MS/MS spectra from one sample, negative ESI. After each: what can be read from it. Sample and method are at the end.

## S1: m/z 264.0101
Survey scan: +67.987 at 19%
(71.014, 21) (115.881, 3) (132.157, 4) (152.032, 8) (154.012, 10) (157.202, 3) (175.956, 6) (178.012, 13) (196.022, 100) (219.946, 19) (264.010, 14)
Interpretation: Tentative formulas, best first: C7H10N3O4S2- (66% of fragment height). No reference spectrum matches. Retention 5.1 min. CE 30.

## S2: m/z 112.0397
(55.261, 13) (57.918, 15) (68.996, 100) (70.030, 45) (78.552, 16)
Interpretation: Tentative composition C5H6NO2-. This ion alone may not settle the call. Some main peaks are unassigned, so the spectrum may be mixed. Retention 5.0 min. CE 30.

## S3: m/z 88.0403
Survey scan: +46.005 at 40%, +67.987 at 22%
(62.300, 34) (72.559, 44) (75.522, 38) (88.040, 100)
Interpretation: Tentative composition C3H6NO2-. Possibly formed in the source. Some main peaks are unassigned, so the spectrum may be mixed. Retention 5.0 min. CE 30.

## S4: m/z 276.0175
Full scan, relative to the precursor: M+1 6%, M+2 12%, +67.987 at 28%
(102.949, 10) (104.962, 5) (184.006, 8)[C7H6NO3S- (loss of C2H4O4)] (186.022, 100)[C7H8NO3S- (loss of C2H2O4)] (204.032, 22)[C7H10NO4S- (loss of C2O3)] (222.983, 4) (230.012, 14)[C8H8NO5S- (loss of CH2O2)] (232.028, 6)[C8H10NO5S- (loss of CO2)] (248.023, 80)[C8H10NO6S- (loss of CO)] (276.014, 5)[precursor]
Interpretation: Tentative composition C9H10NO7S-. Estimated probability 0.67. Retention 5.2 min. CE 30.

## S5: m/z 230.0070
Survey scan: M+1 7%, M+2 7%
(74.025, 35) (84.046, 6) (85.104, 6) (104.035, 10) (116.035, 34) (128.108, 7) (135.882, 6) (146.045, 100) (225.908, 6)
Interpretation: No confident formula. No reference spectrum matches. Retention 5.3 min. CE 30.

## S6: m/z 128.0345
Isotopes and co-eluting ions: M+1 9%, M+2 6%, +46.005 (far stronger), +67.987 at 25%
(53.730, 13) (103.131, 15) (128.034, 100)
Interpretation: Composition C5H6NO3-; not identified further. A better scan would help confirm this. Retention 5.0 min. CE 30.

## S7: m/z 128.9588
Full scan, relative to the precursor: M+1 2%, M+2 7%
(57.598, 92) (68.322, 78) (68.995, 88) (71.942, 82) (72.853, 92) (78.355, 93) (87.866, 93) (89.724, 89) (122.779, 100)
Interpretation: Tentative composition C3HN2S2-. Some main peaks are unassigned, so the spectrum may be mixed. Retention 5.3 min. CE 30.

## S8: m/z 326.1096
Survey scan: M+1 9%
(53.921, 53) (76.016, 46) (146.045, 100)[C5H8NO4-] (174.182, 52)
Interpretation: Tentative composition C11H20NO10-. This ion alone may not settle the call. Estimated probability 0.71. Retention 5.3 min. CE 30.

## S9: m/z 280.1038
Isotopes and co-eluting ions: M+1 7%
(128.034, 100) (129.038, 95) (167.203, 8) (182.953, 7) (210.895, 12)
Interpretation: Tentative formulas, best first: C14H18NO3S- (69% of fragment height). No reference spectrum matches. Retention 5.1 min. CE 30.

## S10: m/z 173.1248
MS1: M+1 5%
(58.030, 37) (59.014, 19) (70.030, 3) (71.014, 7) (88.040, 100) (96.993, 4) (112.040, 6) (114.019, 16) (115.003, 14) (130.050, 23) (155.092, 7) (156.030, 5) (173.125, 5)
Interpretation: No confident formula. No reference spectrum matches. Retention 4.9 min. CE 30.

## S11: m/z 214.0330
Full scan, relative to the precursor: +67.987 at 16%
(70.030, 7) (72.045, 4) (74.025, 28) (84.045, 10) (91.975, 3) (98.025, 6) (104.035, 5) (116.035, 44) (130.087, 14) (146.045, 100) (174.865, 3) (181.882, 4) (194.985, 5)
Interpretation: No confident formula. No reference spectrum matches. Retention 5.3 min. CE 30.

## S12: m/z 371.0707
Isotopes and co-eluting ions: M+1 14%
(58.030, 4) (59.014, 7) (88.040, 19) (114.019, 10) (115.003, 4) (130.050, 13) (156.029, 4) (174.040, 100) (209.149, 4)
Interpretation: Tentative formulas, best first: C18H15N2O5S- (87% of fragment height); C14H15N2O10- (84% of fragment height). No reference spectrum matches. Retention 5.0 min. CE 30.

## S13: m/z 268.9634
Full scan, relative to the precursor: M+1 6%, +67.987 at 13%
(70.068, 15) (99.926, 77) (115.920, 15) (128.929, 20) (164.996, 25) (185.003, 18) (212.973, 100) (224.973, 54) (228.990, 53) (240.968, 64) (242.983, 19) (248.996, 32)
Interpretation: Reads as inorganic or metal-containing ion. Estimated probability 0.80. Retention 5.1 min. CE 30.

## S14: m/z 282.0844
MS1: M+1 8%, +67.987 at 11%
(130.087, 6) (133.015, 9) (146.045, 6)[C5H8NO4-] (150.042, 100)[C5H4N5O-] (282.085, 38)[precursor]
Interpretation: [M-H]- of C10H13N5O5; probably Guanosine, Nc1nc2c(ncn2C2OC(CO)C(O)C2O)c(=O)[nH]1 or a near isomer. Estimated probability 0.78. Retention 5.3 min. CE 30.
Possible structures for C10H13N5O5 [M-H]- (probability): Guanosine, Nc1nc2c(ncn2C2OC(CO)C(O)C2O)c(=O)[nH]1, p=0.32 | Nc1nc2c(ncn2C2(O)COC(CO)C2O)c(=O)[nH]1, p=0.05 | something else, p=0.63

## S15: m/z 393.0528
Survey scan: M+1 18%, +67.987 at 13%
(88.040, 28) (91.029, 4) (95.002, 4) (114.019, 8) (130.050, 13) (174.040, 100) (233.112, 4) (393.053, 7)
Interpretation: No confident formula. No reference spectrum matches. Retention 5.0 min. CE 30.

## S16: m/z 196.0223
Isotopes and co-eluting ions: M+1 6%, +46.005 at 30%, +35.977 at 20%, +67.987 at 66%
(71.014, 6)[C3H3O2-] (128.035, 100)[C5H6NO3- (loss of CHNaO2)] (154.011, 3) (196.022, 3)[precursor]
Interpretation: Tentative composition C6H7NNaO5-. This ion alone may not settle the call. Estimated probability 0.72. Retention 5.1 min. CE 30.

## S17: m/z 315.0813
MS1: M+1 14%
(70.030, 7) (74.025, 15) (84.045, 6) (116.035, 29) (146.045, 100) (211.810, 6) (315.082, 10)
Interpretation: Tentative formulas, best first: C12H15N2O8- (91% of fragment height). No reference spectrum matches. Retention 5.3 min. CE 30.

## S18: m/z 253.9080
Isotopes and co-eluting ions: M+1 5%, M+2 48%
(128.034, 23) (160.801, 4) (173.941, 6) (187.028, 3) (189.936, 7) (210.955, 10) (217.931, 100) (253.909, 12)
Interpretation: Reads as inorganic or metal-containing ion. Estimated probability 0.80. Retention 5.1 min. CE 30.

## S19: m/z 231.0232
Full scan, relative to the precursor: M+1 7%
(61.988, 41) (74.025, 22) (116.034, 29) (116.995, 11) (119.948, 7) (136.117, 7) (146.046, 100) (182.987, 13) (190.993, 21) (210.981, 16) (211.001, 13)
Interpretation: No confident formula. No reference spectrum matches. Retention 5.3 min. CE 30.

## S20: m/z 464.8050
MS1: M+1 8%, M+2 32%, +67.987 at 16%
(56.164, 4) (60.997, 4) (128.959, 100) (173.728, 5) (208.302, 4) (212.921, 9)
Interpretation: Reads as inorganic or metal-containing ion. A better scan would help confirm this. Estimated probability 0.78. Retention 5.3 min. CE 30.

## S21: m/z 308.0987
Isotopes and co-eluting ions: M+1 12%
(70.111, 5) (128.035, 100)[C5H6NO3-]
Interpretation: Tentative composition C11H18NO9-. A better scan would help confirm this. Estimated probability 0.77. Retention 5.1 min. CE 30.
Possible structures for C11H19NO9 [M-H]- (probability): NC(CCC(=O)OC1OC(CO)C(O)C(O)C1O)C(=O)O, p=0.26 | something else, p=0.74

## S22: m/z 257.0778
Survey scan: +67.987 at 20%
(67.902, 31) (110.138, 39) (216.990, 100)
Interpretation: Composition C10H13N2O6-; not identified further. This ion alone may not settle the call. Some main peaks are unassigned, so the spectrum may be mixed. Retention 5.1 min. CE 30.

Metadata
Instrument: Thermo Q Exactive HF hybrid Orbitrap
Study design: HEK293T cells transfected with GFP or SCCPDH-Myc were treated with DMSO or the CF corrector VX-445 to probe the off-target SCCPDH. Untargeted metabolomics tests whether SCCPDH overexpression alters amino acid metabolism and whether VX-445 gives opposite changes.
Sample: run type: pooled QC; chromatography: HILIC; XBridge BEH Amide (100 x 2.1mm,2.5um); material: HEK cells
Title: Photoaffinity ligand of Cystic Fibrosis corrector VX-445 identifies SCCPDH as an off-target
Repository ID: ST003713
